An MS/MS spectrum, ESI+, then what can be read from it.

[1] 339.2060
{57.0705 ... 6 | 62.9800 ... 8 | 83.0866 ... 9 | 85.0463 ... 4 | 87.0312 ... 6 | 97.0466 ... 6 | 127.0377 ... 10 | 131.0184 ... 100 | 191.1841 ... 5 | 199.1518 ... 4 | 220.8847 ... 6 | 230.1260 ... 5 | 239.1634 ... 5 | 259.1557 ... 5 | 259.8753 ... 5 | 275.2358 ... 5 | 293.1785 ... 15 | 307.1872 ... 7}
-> No confident match or formula. Eluted at 909 s.

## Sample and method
Organism: Mus musculus
Instrument: 6545 Q-TOF LC/MS
Sample: material: bronchoalveolar lavage fluid; health: ARDS (acute respiratory distress syndrome); latitude and longitude as deposited: 40.00 N, 83.02 W; extract: chloroform-methanol-water (1:3:1); treatment: IL-4 engineered extracellular vesicles
Data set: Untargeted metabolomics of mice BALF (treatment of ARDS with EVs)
Tags: BALF, Mouse, ARDS, Lung inflammation, Extracellular vesicles
